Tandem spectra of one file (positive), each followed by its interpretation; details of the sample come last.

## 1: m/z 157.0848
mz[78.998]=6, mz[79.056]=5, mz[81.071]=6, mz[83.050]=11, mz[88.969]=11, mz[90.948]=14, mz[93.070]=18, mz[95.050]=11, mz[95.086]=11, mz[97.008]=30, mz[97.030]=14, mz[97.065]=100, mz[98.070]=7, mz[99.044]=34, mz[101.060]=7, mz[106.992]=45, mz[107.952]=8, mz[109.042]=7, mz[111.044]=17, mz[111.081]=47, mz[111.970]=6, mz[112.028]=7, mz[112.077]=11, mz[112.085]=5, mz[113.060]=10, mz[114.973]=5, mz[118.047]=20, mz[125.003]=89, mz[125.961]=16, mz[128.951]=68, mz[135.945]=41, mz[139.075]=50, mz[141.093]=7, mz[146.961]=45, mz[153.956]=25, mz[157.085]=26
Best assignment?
Losses from the precursor: H2O to 139.075, CH2O2 to 111.081, C2H6O to 111.044. Small ions: 113.060 C6H9O2+, 111.081 C7H11O+, 111.044 C6H7O2+, 101.060 C5H9O2+, 99.044 C5H7O2+, 97.065 C6H9O+, 95.086 C7H11+, 95.050 C6H7O+, 93.070 C7H9+, 83.050 C5H7O+. No confident formula. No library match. tR 57 s.

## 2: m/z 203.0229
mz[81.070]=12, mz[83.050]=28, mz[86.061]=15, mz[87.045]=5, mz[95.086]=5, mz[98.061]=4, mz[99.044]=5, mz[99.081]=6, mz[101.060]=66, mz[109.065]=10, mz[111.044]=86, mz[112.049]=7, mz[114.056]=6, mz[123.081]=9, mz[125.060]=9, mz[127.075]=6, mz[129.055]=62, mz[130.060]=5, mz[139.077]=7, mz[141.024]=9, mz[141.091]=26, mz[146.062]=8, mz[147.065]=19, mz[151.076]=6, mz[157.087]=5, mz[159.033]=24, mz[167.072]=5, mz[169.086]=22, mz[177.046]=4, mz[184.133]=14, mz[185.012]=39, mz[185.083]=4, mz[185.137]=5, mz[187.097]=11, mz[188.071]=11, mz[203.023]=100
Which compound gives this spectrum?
Losses from the precursor: H2O to 185.012, CO2 to 159.033. Small ions: 111.044 C6H7O2+, 99.044 C5H7O2+, 87.045 C4H7O2+, 86.061 C4H8NO+, 83.050 C5H7O+. No confident formula. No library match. tR 57 s.

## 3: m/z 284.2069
mz[89.060]=61 [C4H9O2+], mz[90.065]=4, mz[133.086]=54 [C6H13O3+], mz[134.089]=5, mz[151.096]=5 [C6H15O4+], mz[177.112]=9, mz[195.123]=4 [C8H19O5+], mz[239.149]=100 [C10H23O6+], mz[240.152]=13, mz[262.967]=4, mz[279.970]=3
What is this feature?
[M+NH4]+ of C12H26O6; best candidate, uncertain: 3,6,9,12,15-Pentaoxaheptadecan-1-ol, CCOCCOCCOCCOCCOCCO. tR 58 s.
Structure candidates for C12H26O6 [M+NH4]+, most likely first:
- 3,6,9,12,15-Pentaoxaheptadecan-1-ol, CCOCCOCCOCCOCCOCCO (54%)
- something else (46%)

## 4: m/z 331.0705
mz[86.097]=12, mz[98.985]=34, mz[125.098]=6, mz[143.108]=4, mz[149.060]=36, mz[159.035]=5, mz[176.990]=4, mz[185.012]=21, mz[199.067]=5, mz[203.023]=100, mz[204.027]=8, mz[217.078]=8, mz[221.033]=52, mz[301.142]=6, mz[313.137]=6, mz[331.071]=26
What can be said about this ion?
Losses from the precursor: C6H10O4 to 185.012. Small ions: 86.097 C5H12N+. No confident formula. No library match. tR 59 s.

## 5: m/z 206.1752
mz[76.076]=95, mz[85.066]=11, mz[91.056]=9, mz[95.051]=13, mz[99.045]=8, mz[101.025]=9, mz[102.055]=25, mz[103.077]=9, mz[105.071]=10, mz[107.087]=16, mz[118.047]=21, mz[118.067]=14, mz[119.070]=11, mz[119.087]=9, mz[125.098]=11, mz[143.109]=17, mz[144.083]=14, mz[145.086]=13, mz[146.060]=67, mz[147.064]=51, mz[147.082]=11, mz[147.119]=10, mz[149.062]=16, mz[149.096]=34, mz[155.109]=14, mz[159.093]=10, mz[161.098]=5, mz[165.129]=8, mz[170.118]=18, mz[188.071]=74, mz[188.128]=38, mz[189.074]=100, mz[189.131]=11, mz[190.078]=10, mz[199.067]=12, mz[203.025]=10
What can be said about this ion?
Best ion formula, uncertain: C10H24NO3+. Some main peaks are unassigned, so the spectrum may be mixed. tR 61 s.

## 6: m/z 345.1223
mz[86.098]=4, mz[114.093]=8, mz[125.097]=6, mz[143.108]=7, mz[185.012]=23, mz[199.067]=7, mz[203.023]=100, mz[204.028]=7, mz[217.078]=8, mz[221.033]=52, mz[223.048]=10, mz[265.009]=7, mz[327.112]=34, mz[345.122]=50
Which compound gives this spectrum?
Losses from the precursor: H2O to 327.112. Tentative formulas, best first: C14H22N2O6P+ 0.09. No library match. tR 61 s.

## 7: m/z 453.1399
mz[85.030]=3, mz[123.044]=49 [C7H7O2+], mz[139.039]=100 [C7H7O3+], mz[140.044]=8, mz[147.044]=8 [C9H7O2+], mz[165.055]=21 [C9H9O3+], mz[207.068]=7, mz[291.086]=25 [C15H15O6+], mz[292.096]=4, mz[328.237]=4
Which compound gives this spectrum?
Tentatively Catechin 7-O-glucopyranoside, OCC1OC(Oc2cc(O)c3c(c2)OC(c2ccc(O)c(O)c2)C(O)C3)C(O)C(O)C1O or a related isomer (C21H24O11, [M+H]+). Likely class: Flavonoids. tR 61 s.
Structure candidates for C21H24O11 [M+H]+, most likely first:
- Catechin 7-O-glucopyranoside, OCC1OC(Oc2cc(O)c3c(c2)OC(c2ccc(O)c(O)c2)C(O)C3)C(O)C(O)C1O (50%)
- Catechin-5-O-glucoside, OCC1OC(Oc2cc(O)cc3c2CC(O)C(c2ccc(O)c(O)c2)O3)C(O)C(O)C1O (17%)
- Catechin 4'-O-glucopyranoside, OCC1OC(Oc2ccc(C3Oc4cc(O)cc(O)c4CC3O)cc2O)C(O)C(O)C1O (7%)
- Catechin 3'-glucoside, OCC1OC(Oc2cc(C3Oc4cc(O)cc(O)c4CC3O)ccc2O)C(O)C(O)C1O (5%)
- something else (21%)

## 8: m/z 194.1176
mz[79.056]=6, mz[81.071]=5, mz[89.060]=33, mz[91.056]=4, mz[93.070]=7 [C7H9+], mz[95.051]=6, mz[95.087]=4, mz[99.081]=6 [C6H11O+], mz[105.071]=4, mz[107.050]=8 [C7H7O+], mz[107.086]=7 [C8H11+], mz[109.042]=4, mz[109.066]=5, mz[109.959]=7, mz[118.047]=17, mz[121.066]=5, mz[125.060]=7 [C7H9O2+], mz[133.087]=6, mz[133.103]=5, mz[134.098]=3 [C9H12N+], mz[135.044]=49 [C8H7O2+], mz[135.080]=15, mz[136.049]=5, mz[137.061]=3, mz[138.067]=4, mz[139.051]=7, mz[149.060]=9 [C9H9O2+], mz[149.096]=8 [C10H13O+], mz[151.075]=13 [C9H11O2+], mz[152.107]=11 [C9H14NO+], mz[165.057]=5, mz[167.072]=4, mz[170.975]=5, mz[177.057]=4, mz[177.093]=5, mz[194.117]=100 [precursor]
Best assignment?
Likely formula C11H15NO2 ([M+H]+, ion C11H16NO2+). tR 62 s.

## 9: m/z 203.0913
mz[83.050]=21 [C5H7O+], mz[84.961]=3, mz[95.086]=3, mz[101.060]=56 [C5H9O2+], mz[102.064]=4, mz[111.044]=77 [C6H7O2+], mz[112.048]=6, mz[118.065]=6, mz[123.081]=6, mz[125.060]=3, mz[129.055]=56 [C6H9O3+], mz[130.058]=4, mz[132.081]=3, mz[139.076]=4, mz[144.081]=11, mz[146.060]=63, mz[147.065]=19, mz[157.086]=3, mz[159.091]=7, mz[170.061]=3, mz[188.071]=100, mz[203.091]=42 [precursor]
Which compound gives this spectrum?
Best ion formula, uncertain: C9H15O5+. tR 63 s.

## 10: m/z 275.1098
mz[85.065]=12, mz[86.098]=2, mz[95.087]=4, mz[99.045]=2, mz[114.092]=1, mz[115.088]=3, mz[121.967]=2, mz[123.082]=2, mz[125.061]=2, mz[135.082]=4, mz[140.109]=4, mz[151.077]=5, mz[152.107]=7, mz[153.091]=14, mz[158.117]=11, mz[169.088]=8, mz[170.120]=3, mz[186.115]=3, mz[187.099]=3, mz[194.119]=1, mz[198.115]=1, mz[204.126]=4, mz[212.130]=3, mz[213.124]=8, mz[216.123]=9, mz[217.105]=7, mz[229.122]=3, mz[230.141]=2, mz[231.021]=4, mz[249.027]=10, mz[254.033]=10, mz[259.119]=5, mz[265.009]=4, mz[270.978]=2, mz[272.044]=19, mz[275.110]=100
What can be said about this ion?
Best ion formula, uncertain: C10H20NaO7+. This scan alone may not settle the call. tR 63 s.

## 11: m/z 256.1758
mz[84.961]=4, mz[89.060]=100 [C4H9O2+ from *CCOCCO], mz[90.064]=5, mz[95.050]=4, mz[97.066]=4, mz[99.044]=6 [C5H7O2+], mz[107.087]=4, mz[109.066]=6, mz[111.082]=4, mz[123.082]=4, mz[123.118]=4, mz[133.086]=78 [C6H13O3+ from *CCOCCOCCO], mz[134.089]=7, mz[151.076]=3, mz[151.096]=8 [C6H15O4+ from *OCCOCCOCCO], mz[154.124]=5, mz[177.112]=9 [C8H17O4+ from *CCOCCOCCOCCO], mz[195.125]=4, mz[196.100]=5, mz[216.054]=13, mz[216.994]=4, mz[239.109]=7, mz[239.127]=5, mz[239.149]=82 [C10H23O6+], mz[240.152]=13, mz[251.020]=3, mz[253.016]=5
What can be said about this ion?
Likely pentaethylene glycol, OCCOCCOCCOCCOCCO (C10H22O6, [M+NH4]+). tR 65 s.
Structure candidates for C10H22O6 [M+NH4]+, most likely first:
- pentaethylene glycol, OCCOCCOCCOCCOCCO (87%)
- something else (13%)

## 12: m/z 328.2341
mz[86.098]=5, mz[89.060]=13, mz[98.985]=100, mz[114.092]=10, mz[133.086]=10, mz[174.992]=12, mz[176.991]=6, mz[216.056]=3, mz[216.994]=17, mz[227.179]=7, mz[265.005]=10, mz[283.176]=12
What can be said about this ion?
Losses from the precursor: C2H7N to 283.176. Small ions: 114.092 C6H12NO+, 89.060 C4H9O2+. No confident formula. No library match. tR 65 s.

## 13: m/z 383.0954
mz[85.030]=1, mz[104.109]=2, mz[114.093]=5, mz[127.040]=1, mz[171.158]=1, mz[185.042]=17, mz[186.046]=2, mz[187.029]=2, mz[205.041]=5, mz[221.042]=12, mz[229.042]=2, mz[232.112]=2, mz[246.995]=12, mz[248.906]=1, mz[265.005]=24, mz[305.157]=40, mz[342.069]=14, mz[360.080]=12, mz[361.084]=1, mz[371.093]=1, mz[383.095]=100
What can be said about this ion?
The ion is C15H20NaO10+. This scan alone may not settle the call. tR 66 s.

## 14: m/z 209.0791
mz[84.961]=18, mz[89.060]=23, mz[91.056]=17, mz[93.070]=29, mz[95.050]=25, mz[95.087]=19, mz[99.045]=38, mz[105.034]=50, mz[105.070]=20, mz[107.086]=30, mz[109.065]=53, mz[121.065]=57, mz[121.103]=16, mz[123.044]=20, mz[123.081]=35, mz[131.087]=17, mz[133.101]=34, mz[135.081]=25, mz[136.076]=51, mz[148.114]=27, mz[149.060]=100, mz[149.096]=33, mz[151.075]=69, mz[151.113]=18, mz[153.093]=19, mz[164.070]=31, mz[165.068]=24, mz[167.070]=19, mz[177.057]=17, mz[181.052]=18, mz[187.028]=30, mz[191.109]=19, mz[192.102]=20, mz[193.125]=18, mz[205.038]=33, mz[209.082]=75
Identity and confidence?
Small ions: 133.101 C10H13+, 109.065 C7H9O+, 107.086 C8H11+, 99.045 C5H7O2+, 95.050 C6H7O+, 93.070 C7H9+, 89.060 C4H9O2+. No confident formula. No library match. tR 67 s.

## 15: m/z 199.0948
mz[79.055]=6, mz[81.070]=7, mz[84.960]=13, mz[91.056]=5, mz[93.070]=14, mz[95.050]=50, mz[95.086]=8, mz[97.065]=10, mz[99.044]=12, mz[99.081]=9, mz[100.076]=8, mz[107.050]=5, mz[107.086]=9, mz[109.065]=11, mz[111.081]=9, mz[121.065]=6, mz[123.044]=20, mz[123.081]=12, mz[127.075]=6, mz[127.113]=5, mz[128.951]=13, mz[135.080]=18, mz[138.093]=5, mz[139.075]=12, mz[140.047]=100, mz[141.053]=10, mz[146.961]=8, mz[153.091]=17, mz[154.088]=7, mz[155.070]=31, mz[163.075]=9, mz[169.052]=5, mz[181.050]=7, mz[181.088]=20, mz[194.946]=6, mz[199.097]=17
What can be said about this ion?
Losses from the precursor: CH2O2 to 153.091. Small ions: 123.044 C7H7O2+, 121.065 C8H9O+, 111.081 C7H11O+, 107.086 C8H11+, 99.081 C6H11O+, 99.044 C5H7O2+. No confident formula. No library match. tR 68 s.

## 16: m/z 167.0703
mz[79.055]=26 [C6H7+], mz[81.070]=37 [C6H9+], mz[83.050]=10 [C5H7O+], mz[84.960]=95, mz[85.065]=32 [C5H9O+], mz[91.055]=19 [C7H7+], mz[93.070]=36 [C7H9+], mz[95.050]=21 [C6H7O+], mz[95.086]=34 [C7H11+], mz[97.029]=8 [C5H5O2+], mz[97.065]=26 [C6H9O+], mz[102.971]=19, mz[105.070]=20 [C8H9+], mz[105.963]=11, mz[107.049]=12 [C7H7O+], mz[107.086]=46, mz[109.029]=17 [C6H5O2+], mz[109.065]=100 [C7H9O+], mz[111.044]=33 [C6H7O2+], mz[111.081]=13 [C7H11O+], mz[116.966]=28, mz[120.081]=9, mz[121.065]=56 [C8H9O+], mz[121.101]=21, mz[123.081]=58, mz[125.060]=62 [C7H9O2+], mz[125.096]=21, mz[131.085]=14, mz[133.065]=25, mz[139.075]=22 [C8H11O2+], mz[139.982]=23, mz[141.055]=39 [C7H9O3+], mz[149.060]=60 [C9H9O2+], mz[149.096]=24, mz[151.075]=28, mz[167.070]=37 [precursor]
What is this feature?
Likely formula C9H10O3 ([M+H]+, ion C9H11O3+). tR 68 s.
Structure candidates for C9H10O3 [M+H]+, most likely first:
- 3-phenyllactic acid, O=C(O)C(O)Cc1ccccc1 (6%)
- 3-[5-(hydroxymethyl)furan-2-yl]-2-methylprop-2-enal, CC(C=O)=Cc1ccc(CO)o1 (4%)
- something else (90%)

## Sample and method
Listed for the study as a whole: Homo sapiens, environmental samples
Acquired on: Orbitrap (Q-Exactive)
Study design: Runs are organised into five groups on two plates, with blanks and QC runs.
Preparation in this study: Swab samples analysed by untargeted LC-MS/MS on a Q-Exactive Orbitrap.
Material: swab
Repository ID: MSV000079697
